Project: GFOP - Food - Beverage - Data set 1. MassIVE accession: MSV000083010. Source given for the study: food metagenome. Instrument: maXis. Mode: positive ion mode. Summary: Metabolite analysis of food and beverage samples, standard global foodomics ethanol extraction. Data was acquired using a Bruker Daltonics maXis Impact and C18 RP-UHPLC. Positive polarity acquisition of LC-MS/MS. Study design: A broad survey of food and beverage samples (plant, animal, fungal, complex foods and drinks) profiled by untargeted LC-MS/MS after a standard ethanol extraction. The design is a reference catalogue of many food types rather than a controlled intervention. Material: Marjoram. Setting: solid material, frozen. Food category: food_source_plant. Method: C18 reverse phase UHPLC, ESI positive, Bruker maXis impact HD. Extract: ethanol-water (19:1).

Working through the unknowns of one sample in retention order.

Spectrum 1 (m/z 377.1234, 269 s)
> 201.0912  100.00% <C13H13O2+ (loss of C6H8O6)>
> 273.1113  27.08%
> 227.1065  22.67% <C15H15O2+ (loss of C4H6O6)>
> 232.0718  14.48%
> 214.0635  14.25% <C13H10O3+•>
> 161.0590  13.73%
> 202.0950  12.84%
> 177.0553  12.05% <C10H9O3+>
> 229.0864  12.05% <C14H13O3+ (loss of C5H8O5)>
> 177.0909  11.72% <C11H13O2+>
> 187.0753  11.02% <C12H11O2+ (loss of C7H10O6)>
> 189.0914  10.76% <C12H13O2+ (loss of C7H8O6)>
> 158.0719  10.66%
> 175.0755  9.06% <C11H11O2+>
> 255.1017  8.65% <C16H15O3+ (loss of C3H6O5)>
> 186.0670  7.97%
> 191.0702  7.71% <C11H11O3+ (loss of C8H10O5)>
> 195.0821  7.69%
> 161.0962  7.55% <C11H13O+>
> 188.0477  7.53%
> 215.0683  7.15%
> 231.1007  6.71%
> 173.0956  6.31% <C12H13O+>
> 176.0474  6.23%
> 159.0791  6.15%
> 144.0566  6.12%
> 199.0751  6.05% <C13H11O2+ (loss of C6H10O6)>
> 213.0896  5.78%
Interpretation: C19H21O8+; most likely C19H20O8 as [M+H]+. No structure assigned.

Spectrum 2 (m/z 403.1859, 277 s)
> 218.0814  100.00% <C12H12NO3+ (loss of C9H15NO3)>
> 190.0504  63.33% <C10H8NO3+>
> 172.0383  36.04%
> 204.0669  16.10% <C11H10NO3+ (loss of C10H17NO3)>
> 219.0845  13.56%
> 166.0854  6.99%
> 191.0507  6.76%
> 138.0913  6.63% <C8H12NO+>
> 163.0392  6.57% <C9H7O3+>
> 371.1592  5.58%
> 148.0415  5.44%
> 144.0409  4.39%
> 173.0418  3.53%
> 372.1601  3.37%
> 149.0631  3.10%
> 179.0385  3.03%
> 136.0778  2.57%
Interpretation: C21H27N2O6+; most likely C21H26N2O6 as [M+H]+. No structure assigned.

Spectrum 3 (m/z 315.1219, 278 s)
> 149.0597  100.00% <C9H9O2+ (loss of C9H10O3)>
> 105.0337  28.32% <C7H5O+ benzoyl>
> 150.0638  11.44%
> 107.0482  8.64%
> 123.0437  7.84% <C7H7O2+ (loss of C11H12O3)>
> 163.0402  7.10% <C9H7O3+ (loss of C9H12O2)>
> 197.0170  6.54%
> 247.0088  5.84%
> 149.0176  5.63%
> 219.0163  3.71%
> 117.0331  3.50%
> 297.0369  3.46%
> 179.0042  3.25%
> 133.0293  3.15%
> 160.9902  3.08%
Interpretation: Likely Diethylene glycol dibenzoate, O=C(OCCOCCOC(=O)c1ccccc1)c1ccccc1 (C18H18O5, [M+H]+). This scan alone may not settle the call.
Candidates for C18H18O5 [M+H]+, with the chance of each: Diethylene glycol dibenzoate, O=C(OCCOCCOC(=O)c1ccccc1)c1ccccc1 0.72; something else 0.28

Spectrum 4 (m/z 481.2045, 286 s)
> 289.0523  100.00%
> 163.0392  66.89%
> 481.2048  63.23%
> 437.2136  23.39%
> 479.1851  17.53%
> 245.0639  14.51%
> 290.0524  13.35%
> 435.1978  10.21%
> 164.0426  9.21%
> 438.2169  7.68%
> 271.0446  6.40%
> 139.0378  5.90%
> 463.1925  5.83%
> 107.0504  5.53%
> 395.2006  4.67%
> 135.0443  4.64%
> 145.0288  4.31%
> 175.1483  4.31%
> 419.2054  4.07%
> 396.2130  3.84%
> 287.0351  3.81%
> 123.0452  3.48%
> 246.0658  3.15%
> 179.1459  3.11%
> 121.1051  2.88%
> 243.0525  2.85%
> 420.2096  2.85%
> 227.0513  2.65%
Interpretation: Ion formula C22H34NaO10+; adduct and structure open. This scan alone may not settle the call.

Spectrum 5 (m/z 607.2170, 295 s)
> 337.1046  100.00% <C18H18NaO5+>
> 607.2174  16.91% <precursor>
> 338.1082  9.98%
> 410.1361  7.70%
> 107.0509  7.19%
> 163.0381  3.56%
> 567.3256  3.56%
> 565.2957  3.21%
> 347.0207  3.11%
> 261.0282  2.95%
> 395.1115  2.95%
> 335.1237  2.82%
> 129.0303  2.66%
> 337.0255  2.63%
> 127.0397  2.57%
> 289.0607  2.50%
Interpretation: C31H36NaO11+; most likely C31H36O11 as [M+Na]+. No structure assigned. This scan alone may not settle the call.
Candidates for C31H36O11 [M+Na]+, with the chance of each: buddlenol B, COc1cc(C(O)C(CO)Oc2c(OC)cc(C3Oc4c(OC)cc(C=CCO)cc4C3CO)cc2OC)ccc1O 0.20; Hedyotol C, COc1cc(C(O)C(CO)Oc2c(OC)cc(C3OCC4C(c5ccc(O)c(OC)c5)OCC34)cc2OC)ccc1O 0.19; something else 0.61

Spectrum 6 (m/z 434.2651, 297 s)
> 160.1117  100.00% <C11H14N+>
> 434.2619  22.27% <precursor>
> 126.0916  22.00% <C7H12NO+>
> 200.1271  15.54%
> 185.1302  12.19%
> 167.1176  10.60% <C9H15N2O+>
> 161.1137  10.44%
> 269.1856  9.51% <C14H25N2O3+ (loss of C9H11NO2)>
> 315.2031  9.38%
> 210.1518  8.32%
> 131.0476  7.86%
> 158.0970  7.26% <C11H12N+>
> 231.1479  7.12%
> 171.1130  5.60% <C8H15N2O2+>
> 374.2428  5.23%
> 203.1202  4.87%
> 108.0783  4.17%
> 120.0807  3.91%
> 270.1858  3.71%
> 117.0668  3.61%
> 91.0545  3.51%
> 154.1094  3.31%
> 107.0512  3.28%
> 146.0999  3.25%
> 163.0399  3.21%
> 255.1691  3.21%
> 288.1616  3.15%
> 186.1340  3.08%
Interpretation: Tentative composition C23H36N3O5+.

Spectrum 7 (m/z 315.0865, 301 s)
> 163.0387  100.00% <C9H7O3+ (loss of C8H8O3)>
> 135.0443  23.34% <C8H7O2+ (loss of C9H8O4)>
> 149.0598  20.63% <C9H9O2+ (loss of C8H6O4)>
> 145.0287  14.69% <C9H5O2+ (loss of C8H10O4)>
> 164.0431  10.48%
> 117.0340  7.57% <C8H5O+ (loss of C9H10O5)>
> 105.0332  4.53% <C7H5O+>
> 136.0477  2.81%
> 143.0485  2.69%
> 161.0600  2.41%
Interpretation: C17H15O6+; most likely C17H14O6 as [M+H]+. No structure assigned.
Candidates for C17H14O6 [M+H]+, with the chance of each: 3,4-Dihydroxycinnamoyl-(Z)-2-(3,4-dihydroxyphenyl)ethenol, O=C(C=Cc1ccc(O)c(O)c1)OC=Cc1ccc(O)c(O)c1 0.27; O=C(C=Cc1ccc(O)c(O)c1)Cc1ccc(O)cc1C(=O)O 0.06; O=C(C=Cc1ccc(O)c(O)c1)OC=Cc1cc(O)cc(O)c1 0.04; something else 0.63

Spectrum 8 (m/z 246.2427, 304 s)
> 246.2420  100.00% <precursor>
> 228.2326  28.74% <C14H30NO+ (loss of H2O)>
> 106.0872  11.44% <C4H12NO2+ (loss of C10H20)>
> 88.0767  9.18% <C4H10NO+ (loss of C10H22O)>
> 202.2152  8.95%
> 102.0894  5.83%
> 244.2085  4.93%
Interpretation: C14H32NO2+; most likely C14H31NO2 as [M+H]+. No structure assigned. This scan alone may not settle the call.
Candidates, with the chance of each: 3-(undecylamino)propane-1,2-diol, CCCCCCCCCCCNCC(O)CO as [M+H]+ 0.20; Myristic acid, CCCCCCCCCCCCCC(=O)O as [M+NH4]+ 0.06; something else 0.74

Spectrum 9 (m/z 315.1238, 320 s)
> 149.0602  100.00% <C9H9O2+ (loss of C9H10O3)>
> 105.0349  24.85%
> 313.0723  14.09%
> 150.0615  9.60%
> 267.0246  6.40%
> 239.0303  4.59%
> 197.0449  3.66%
> 285.0385  3.16%
> 269.0522  3.02%
> 284.0239  2.88%
> 247.0214  2.81%
Interpretation: [M+H]+ of C18H18O5; best candidate, uncertain: Diethylene glycol dibenzoate, O=C(OCCOCCOC(=O)c1ccccc1)c1ccccc1. This scan alone may not settle the call.
Candidates for C18H18O5 [M+H]+, with the chance of each: Diethylene glycol dibenzoate, O=C(OCCOCCOC(=O)c1ccccc1)c1ccccc1 0.53; something else 0.47

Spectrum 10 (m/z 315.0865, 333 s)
> 315.0865  100.00% <precursor>
> 300.0627  61.57% <C16H12O6+•>
> 149.0599  16.09% <C9H9O2+ (loss of C8H6O4)>
> 272.0675  12.78% <C15H12O5+•>
> 301.0668  10.78%
> 168.0053  9.41% <C7H4O5+•>
> 105.0346  3.79% <C7H5O+>
> 302.0686  2.91%
> 186.0139  2.58%
> 133.0629  2.21%
> 273.0725  2.15%
> 183.0278  1.97%
> 135.0431  1.64%
> 285.0402  1.53%
Interpretation: [M+H]+ of C17H14O6; a weak lead is Pectolinarigenin, COc1ccc(-c2cc(=O)c3c(O)c(OC)c(O)cc3o2)cc1 or something close to it. Class: Flavonoids.

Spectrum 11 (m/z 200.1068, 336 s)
> 109.0523  100.00% <C6H7NO+•>
> 200.1068  31.15% <precursor>
> 107.0723  17.50% <C7H9N+•>
> 108.0450  13.96% <C6H6NO+ (loss of C7H8)>
> 106.0665  13.73%
> 185.0844  6.73%
> 155.0824  4.94%
> 110.0559  4.32%
> 176.9798  3.74%
> 181.0718  3.74%
> 165.0722  3.46%
> 108.0758  3.31%
> 167.0710  3.11%
Interpretation: C13H14NO+; most likely C13H13NO as [M+H]+. No structure assigned. This scan alone may not settle the call.

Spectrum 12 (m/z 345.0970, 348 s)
> 315.0500  100.00% <C16H11O7+ (loss of C2H6)>
> 345.0970  81.45% <precursor>
> 312.0628  68.85% <C17H12O6+•>
> 330.0728  20.86%
> 240.0787  16.58% <C15H12O3+•>
> 316.0520  13.12%
> 313.0659  11.25%
> 213.0393  7.96% <C9H9O6+ (loss of C9H8O)>
> 284.0673  4.76%
> 228.0770  3.72%
> 182.9931  3.53%
> 287.0545  3.47%
> 197.0606  3.38%
> 201.0031  3.20%
> 331.0771  3.20%
> 212.0819  3.01%
> 135.0448  2.98%
> 317.0559  2.67%
> 184.0876  2.59%
> 133.0645  2.57%
> 314.0694  2.32%
> 169.0647  2.26%
> 241.0817  2.02%
Interpretation: Likely Nevadensin, COc1ccc(-c2cc(=O)c3c(O)c(OC)c(O)c(OC)c3o2)cc1 (C18H16O7, [M+H]+). Class: Flavonoids.
Candidates for C18H16O7 [M+H]+, with the chance of each: Nevadensin, COc1ccc(-c2cc(=O)c3c(O)c(OC)c(O)c(OC)c3o2)cc1 0.78; something else 0.22

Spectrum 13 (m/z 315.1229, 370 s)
> 149.0602  100.00% <C9H9O2+ (loss of C9H10O3)>
> 105.0343  41.41% <C7H5O+>
> 150.0628  12.59%
> 300.0631  4.20%
Interpretation: [M+H]+ of C18H18O5; best candidate, uncertain: Diethylene glycol dibenzoate, O=C(OCCOCCOC(=O)c1ccccc1)c1ccccc1.
Candidates for C18H18O5 [M+H]+, with the chance of each: Diethylene glycol dibenzoate, O=C(OCCOCCOC(=O)c1ccccc1)c1ccccc1 0.69; something else 0.31

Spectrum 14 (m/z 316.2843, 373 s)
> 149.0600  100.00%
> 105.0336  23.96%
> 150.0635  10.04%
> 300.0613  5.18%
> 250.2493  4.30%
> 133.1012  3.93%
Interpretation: Tentative composition C18H38NO3+.

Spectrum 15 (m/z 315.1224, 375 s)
> 149.0601  100.00% <C9H9O2+ (loss of C9H10O3)>
> 105.0336  24.23% <C7H5O+>
> 150.0633  11.90%
Interpretation: [M+H]+ of C18H18O5; best candidate, uncertain: Diethylene glycol dibenzoate, O=C(OCCOCCOC(=O)c1ccccc1)c1ccccc1.
Candidates for C18H18O5 [M+H]+, with the chance of each: Diethylene glycol dibenzoate, O=C(OCCOCCOC(=O)c1ccccc1)c1ccccc1 0.69; something else 0.31

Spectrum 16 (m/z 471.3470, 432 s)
> 471.3479  100.00% <precursor>
> 425.3423  14.25% <C29H45O2+ (loss of CH2O2)>
> 189.1649  10.71% <C14H21+>
> 235.1701  8.36% <C15H23O2+>
> 217.1583  8.07% <C15H21O+>
> 135.1176  6.70% <C10H15+>
> 407.3330  5.95% <C29H43O+ (loss of CH2O2 + H2O)>
> 426.3468  4.87%
> 317.2131  4.11%
> 271.2047  3.75%
> 191.1821  3.70%
> 175.1496  3.30%
> 201.1635  3.04% <C15H21+>
> 121.1016  2.35% <C9H13+>
> 161.1307  2.24%
> 408.3359  2.13%
> 236.1717  2.05%
> 149.1305  1.99%
> 453.3404  1.76%
> 207.1764  1.71%
> 193.1572  1.69%
> 213.1670  1.65%
> 179.1449  1.64%
> 219.1766  1.61%
> 245.1911  1.57% <C17H25O+>
> 318.2125  1.56%
> 95.0842  1.53%
> 187.1471  1.53%
Interpretation: [M+H]+ of C30H46O4; best candidate, uncertain: enoxolone, CC1(C(=O)O)CCC2(C)CCC3(C)C(=CC(=O)C4C5(C)CCC(O)C(C)(C)C5CCC43C)C2C1.
Candidates for C30H46O4 [M+H]+, with the chance of each: enoxolone, CC1(C(=O)O)CCC2(C)CCC3(C)C(=CC(=O)C4C5(C)CCC(O)C(C)(C)C5CCC43C)C2C1 0.59; Obtusilin, CC1CCC2(C(=O)O)CCC3(C)C(=CC(=O)C4C5(C)CCC(O)C(C)(C)C5CCC43C)C2C1C 0.07; CC1(C)CCC2(C(=O)O)CCC3(C)C(=CC(=O)C4C5(C)CCC(O)C(C)(C)C5CCC43C)C2C1 0.05; something else 0.29

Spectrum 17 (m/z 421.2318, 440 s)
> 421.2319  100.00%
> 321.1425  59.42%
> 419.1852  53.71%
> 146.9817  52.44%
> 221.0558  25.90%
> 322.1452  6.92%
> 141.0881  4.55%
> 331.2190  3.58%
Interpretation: Ion formula C18H39NaO7P+; adduct and structure open. This scan alone may not settle the call.

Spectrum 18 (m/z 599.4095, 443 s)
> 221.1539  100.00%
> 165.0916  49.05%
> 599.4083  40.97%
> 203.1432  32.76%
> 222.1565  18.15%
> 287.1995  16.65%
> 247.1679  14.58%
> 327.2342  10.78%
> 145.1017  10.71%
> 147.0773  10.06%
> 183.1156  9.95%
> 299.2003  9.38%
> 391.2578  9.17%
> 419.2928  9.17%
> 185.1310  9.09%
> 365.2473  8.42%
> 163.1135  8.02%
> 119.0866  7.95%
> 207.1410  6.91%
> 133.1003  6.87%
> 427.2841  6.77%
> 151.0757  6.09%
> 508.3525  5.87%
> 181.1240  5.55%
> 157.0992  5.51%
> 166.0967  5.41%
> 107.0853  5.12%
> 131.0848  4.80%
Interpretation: Low-mass fragments fit 165.0916 C10H13O2+, 147.0773 C5H11N2O3+, 145.1017 C11H13+, 107.0853 C8H11+.

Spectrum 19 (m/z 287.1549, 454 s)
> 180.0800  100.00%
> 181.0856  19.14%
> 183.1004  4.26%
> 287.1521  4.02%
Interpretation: Tentative composition C20H19N2+. This scan alone may not settle the call.
